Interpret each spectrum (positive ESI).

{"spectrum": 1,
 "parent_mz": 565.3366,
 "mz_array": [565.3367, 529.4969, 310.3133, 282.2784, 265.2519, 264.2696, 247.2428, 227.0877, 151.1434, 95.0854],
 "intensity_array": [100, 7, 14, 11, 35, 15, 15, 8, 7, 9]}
Best ion formula, uncertain: C31H49O9+. Elutes at 565 s.

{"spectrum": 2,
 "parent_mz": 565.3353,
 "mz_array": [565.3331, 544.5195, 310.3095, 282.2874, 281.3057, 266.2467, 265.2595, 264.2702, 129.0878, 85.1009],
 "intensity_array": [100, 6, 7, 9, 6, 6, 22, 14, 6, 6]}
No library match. No formula scored well. Low-mass fragments fit 85.1009 C6H13+. Elutes at 567 s.

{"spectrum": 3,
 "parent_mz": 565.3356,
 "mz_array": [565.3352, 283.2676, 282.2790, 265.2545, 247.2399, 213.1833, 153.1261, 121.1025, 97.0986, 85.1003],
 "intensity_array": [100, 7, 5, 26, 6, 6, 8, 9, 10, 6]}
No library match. No formula scored well. Elutes at 569 s.

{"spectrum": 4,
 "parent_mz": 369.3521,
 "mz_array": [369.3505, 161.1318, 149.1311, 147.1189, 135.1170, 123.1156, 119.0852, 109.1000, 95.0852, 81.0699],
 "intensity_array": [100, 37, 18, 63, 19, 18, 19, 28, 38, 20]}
Fragments: 161.1318 C12H17+, 135.1170 C10H15+, 119.0852 C9H11+, 95.0852 C7H11+, 81.0699 C6H9+. Composition C27H45+; not identified further. Elutes at 571 s.

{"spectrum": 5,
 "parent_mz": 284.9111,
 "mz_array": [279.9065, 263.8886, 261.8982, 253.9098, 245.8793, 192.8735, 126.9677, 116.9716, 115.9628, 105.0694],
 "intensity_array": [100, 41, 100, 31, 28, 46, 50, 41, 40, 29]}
Likely inorganic or metal-containing ion. Estimated probability 0.65. Elutes at 571 s.

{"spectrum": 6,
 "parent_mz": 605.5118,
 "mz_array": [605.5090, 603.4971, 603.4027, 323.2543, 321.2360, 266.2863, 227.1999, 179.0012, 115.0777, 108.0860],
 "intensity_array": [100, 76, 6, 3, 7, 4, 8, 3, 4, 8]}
Composition C36H70NaO5+; not identified further. Another ion of the same compound would help confirm this. Elutes at 571 s.

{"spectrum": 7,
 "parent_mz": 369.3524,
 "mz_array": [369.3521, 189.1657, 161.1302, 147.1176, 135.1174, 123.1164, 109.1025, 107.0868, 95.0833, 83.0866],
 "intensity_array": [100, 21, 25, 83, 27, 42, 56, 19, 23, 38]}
Composition C27H45+; not identified further. This scan alone may not settle the call. Elutes at 572 s.

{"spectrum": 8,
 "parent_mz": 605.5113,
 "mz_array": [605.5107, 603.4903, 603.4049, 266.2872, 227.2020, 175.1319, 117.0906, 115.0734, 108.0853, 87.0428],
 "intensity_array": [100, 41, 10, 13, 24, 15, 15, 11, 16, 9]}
Best ion formula, uncertain: C36H70NaO5+. Another ion of the same compound would help confirm this. Elutes at 572 s.

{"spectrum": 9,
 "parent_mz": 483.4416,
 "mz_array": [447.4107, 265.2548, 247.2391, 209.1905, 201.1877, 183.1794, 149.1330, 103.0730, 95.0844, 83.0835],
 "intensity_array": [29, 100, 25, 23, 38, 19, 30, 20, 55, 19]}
Fragments: 209.1905 C14H25O+, 149.1330 C11H17+. Likely formula C30H58O4 ([M+H]+, ion C30H59O4+). Elutes at 574 s.

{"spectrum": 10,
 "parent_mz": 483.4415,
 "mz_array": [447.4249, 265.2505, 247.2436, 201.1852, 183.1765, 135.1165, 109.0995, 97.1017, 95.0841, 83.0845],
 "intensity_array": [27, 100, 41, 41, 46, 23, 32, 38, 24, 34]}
Assigned ions: 201.1852 C12H25O2+, 135.1165 C10H15+, 97.1017 C7H13+. Best ion formula, uncertain: C30H59O4+. Elutes at 575 s.

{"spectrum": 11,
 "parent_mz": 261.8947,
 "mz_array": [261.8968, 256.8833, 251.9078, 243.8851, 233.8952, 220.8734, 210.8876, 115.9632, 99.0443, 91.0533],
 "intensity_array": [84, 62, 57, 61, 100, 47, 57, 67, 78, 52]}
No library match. No formula scored well. Losses from the precursor: H2O to 243.8851. Elutes at 575 s.

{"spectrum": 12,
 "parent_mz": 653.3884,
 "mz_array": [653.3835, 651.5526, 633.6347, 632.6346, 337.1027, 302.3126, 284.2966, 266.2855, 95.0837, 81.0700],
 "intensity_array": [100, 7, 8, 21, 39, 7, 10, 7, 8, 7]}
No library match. No formula scored well. Low-mass fragments fit 81.0700 C6H9+. Elutes at 575 s.

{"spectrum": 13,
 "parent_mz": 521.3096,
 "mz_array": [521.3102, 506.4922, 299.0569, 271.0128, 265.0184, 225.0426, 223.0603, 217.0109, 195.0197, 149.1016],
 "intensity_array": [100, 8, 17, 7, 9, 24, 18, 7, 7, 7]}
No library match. No formula scored well. Elutes at 576 s.

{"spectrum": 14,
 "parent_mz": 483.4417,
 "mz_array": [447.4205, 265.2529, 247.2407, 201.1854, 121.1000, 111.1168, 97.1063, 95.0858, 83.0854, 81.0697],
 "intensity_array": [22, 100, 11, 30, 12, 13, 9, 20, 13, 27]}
Main product ions: 265.2529 C18H33O+, 201.1854 C12H25O2+, 81.0697 C6H9+. Likely formula C30H58O4 ([M+H]+, ion C30H59O4+). Class: Fatty Acyls. Estimated probability 0.77. Elutes at 577 s.
Candidates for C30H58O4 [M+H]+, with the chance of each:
  0.08 10-dodecanoyloxyoctadecanoic acid, CCCCCCCCCCCC(=O)OC(CCCCCCCC)CCCCCCCCC(=O)O
  0.06 8-dodecanoyloxyoctadecanoic acid, CCCCCCCCCCCC(=O)OC(CCCCCCCCCC)CCCCCCC(=O)O
  0.06 FAHFA 30:0, CCCCCCCCCCCC(=O)OC(CCCCCCCCC)CCCCCCCC(=O)O
  0.05 4-dodecanoyloxyoctadecanoic acid, CCCCCCCCCCCCCCC(CCC(=O)O)OC(=O)CCCCCCCCCCC
  0.05 12-dodecanoyloxyoctadecanoic acid, CCCCCCCCCCCC(=O)OC(CCCCCC)CCCCCCCCCCC(=O)O
  0.70 something else

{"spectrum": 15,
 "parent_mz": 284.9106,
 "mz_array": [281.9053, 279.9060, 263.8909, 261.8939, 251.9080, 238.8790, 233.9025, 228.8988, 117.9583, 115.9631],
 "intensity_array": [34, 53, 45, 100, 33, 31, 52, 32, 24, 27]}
Likely inorganic or metal-containing ion. Estimated probability 0.65. Elutes at 578 s.

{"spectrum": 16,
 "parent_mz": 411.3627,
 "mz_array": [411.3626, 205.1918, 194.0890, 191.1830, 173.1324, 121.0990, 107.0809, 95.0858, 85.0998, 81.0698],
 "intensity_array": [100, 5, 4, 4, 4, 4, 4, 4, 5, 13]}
Fragments: 173.1324 C13H17+, 95.0858 C7H11+, 81.0698 C6H9+. Best ion formula, uncertain: C29H47O+. Elutes at 579 s.

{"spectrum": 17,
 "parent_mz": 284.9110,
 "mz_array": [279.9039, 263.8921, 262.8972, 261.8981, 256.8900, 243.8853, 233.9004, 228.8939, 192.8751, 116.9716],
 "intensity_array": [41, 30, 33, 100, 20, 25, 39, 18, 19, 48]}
Likely inorganic or metal-containing ion. Estimated probability 0.65. Elutes at 579 s.

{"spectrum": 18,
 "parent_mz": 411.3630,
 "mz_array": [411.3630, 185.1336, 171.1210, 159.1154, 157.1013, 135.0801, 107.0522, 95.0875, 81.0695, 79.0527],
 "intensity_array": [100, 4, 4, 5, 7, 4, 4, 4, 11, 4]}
Best ion formula, uncertain: C29H47O+. This scan alone may not settle the call. Elutes at 580 s.

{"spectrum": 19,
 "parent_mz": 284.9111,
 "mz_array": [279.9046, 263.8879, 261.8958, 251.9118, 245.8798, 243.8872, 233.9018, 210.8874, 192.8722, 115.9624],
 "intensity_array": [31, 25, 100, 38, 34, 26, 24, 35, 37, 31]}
Likely inorganic or metal-containing ion. Estimated probability 0.65. Elutes at 580 s.

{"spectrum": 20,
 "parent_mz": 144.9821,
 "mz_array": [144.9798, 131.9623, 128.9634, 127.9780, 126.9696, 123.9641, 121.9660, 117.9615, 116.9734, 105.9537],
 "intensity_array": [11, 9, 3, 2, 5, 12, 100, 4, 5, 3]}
Likely inorganic or metal-containing ion. Estimated probability 0.80. Elutes at 582 s.

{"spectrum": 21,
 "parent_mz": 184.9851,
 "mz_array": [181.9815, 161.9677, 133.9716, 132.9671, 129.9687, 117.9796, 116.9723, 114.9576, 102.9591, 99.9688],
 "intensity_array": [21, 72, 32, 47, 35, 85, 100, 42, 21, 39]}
Likely inorganic or metal-containing ion. Estimated probability 0.80. Elutes at 583 s.

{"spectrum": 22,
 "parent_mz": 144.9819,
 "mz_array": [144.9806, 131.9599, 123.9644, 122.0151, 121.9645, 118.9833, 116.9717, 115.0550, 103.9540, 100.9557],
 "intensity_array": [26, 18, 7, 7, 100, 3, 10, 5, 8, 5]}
Likely inorganic or metal-containing ion. Estimated probability 0.80. Elutes at 584 s.

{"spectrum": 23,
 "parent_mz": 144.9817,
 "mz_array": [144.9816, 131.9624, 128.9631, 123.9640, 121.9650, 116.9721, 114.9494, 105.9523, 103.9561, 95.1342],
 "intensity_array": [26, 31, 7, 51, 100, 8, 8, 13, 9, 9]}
Likely inorganic or metal-containing ion. Estimated probability 0.80. Elutes at 585 s.

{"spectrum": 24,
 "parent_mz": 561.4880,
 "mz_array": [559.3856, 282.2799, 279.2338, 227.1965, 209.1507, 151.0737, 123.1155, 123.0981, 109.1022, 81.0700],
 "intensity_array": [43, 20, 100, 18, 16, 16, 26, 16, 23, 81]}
Best ion formula, uncertain: C36H65O4+. Elutes at 588 s.

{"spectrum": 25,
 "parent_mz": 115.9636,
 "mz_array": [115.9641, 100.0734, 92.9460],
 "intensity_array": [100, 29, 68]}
Likely inorganic or metal-containing ion. This scan alone may not settle the call. Estimated probability 0.78. Elutes at 590 s.

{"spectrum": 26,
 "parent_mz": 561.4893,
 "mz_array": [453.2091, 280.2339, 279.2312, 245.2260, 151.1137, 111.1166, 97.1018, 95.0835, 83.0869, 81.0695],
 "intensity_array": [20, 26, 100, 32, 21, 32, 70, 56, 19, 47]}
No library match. No formula scored well. Low-mass fragments fit 111.1166 C8H15+, 81.0695 C6H9+. Elutes at 590 s.

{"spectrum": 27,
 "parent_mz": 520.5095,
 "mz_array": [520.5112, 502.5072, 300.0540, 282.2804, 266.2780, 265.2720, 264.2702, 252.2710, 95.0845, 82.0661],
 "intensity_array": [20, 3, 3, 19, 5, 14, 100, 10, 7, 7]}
Best ion formula, uncertain: C34H66NO2+. Another ion of the same compound would help confirm this. Elutes at 591 s.

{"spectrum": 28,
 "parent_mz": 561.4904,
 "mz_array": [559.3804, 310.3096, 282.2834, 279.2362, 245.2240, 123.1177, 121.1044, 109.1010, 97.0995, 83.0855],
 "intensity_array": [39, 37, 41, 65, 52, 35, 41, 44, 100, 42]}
Best ion formula, uncertain: C36H65O4+. This scan alone may not settle the call. Elutes at 592 s.

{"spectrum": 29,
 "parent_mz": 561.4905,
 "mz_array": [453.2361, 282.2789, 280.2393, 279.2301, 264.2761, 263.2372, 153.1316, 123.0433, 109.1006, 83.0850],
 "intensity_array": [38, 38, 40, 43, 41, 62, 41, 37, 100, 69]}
Best ion formula, uncertain: C36H65O4+. This scan alone may not settle the call. Elutes at 593 s.

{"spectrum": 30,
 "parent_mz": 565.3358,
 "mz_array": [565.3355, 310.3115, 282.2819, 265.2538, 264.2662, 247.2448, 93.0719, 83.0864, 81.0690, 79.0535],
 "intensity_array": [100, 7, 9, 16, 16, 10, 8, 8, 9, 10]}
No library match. No formula scored well. Elutes at 594 s.

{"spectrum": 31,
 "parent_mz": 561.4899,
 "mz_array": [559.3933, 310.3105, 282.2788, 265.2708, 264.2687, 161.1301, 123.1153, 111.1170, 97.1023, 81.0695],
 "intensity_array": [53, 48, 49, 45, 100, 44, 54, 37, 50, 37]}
Best ion formula, uncertain: C36H65O4+. This scan alone may not settle the call. Much of the strong signal is not assigned to this ion. Elutes at 594 s.

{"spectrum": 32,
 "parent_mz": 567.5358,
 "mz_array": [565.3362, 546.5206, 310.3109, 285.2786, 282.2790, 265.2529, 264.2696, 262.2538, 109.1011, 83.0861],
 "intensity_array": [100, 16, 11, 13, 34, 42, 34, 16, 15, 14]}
Composition C36H71O4+; not identified further. This scan alone may not settle the call. Much of the strong signal is not assigned to this ion. Elutes at 597 s.

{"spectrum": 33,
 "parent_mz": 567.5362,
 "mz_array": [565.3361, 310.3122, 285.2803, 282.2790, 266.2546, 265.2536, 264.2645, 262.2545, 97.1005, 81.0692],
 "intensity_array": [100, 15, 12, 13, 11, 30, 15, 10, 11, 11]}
Best ion formula, uncertain: C36H71O4+. This scan alone may not settle the call. Much of the strong signal is not assigned to this ion. Elutes at 598 s.

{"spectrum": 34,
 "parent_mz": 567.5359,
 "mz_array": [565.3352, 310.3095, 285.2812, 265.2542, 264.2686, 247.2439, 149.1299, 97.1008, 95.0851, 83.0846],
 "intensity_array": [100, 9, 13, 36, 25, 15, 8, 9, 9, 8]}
Best ion formula, uncertain: C36H71O4+. This scan alone may not settle the call. Much of the strong signal is not assigned to this ion. Elutes at 599 s.

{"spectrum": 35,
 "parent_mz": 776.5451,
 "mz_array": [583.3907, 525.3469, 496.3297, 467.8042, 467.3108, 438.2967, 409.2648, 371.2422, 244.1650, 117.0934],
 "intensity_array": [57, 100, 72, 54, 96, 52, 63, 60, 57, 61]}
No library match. No formula scored well. Elutes at 601 s.

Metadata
Sample origin: Homo sapiens
Acquired on: maXis
Treatment: antibiotic use within <1 week
Material: stool
Extract: 90% EtOH
Clinical group: vaginal birth
Data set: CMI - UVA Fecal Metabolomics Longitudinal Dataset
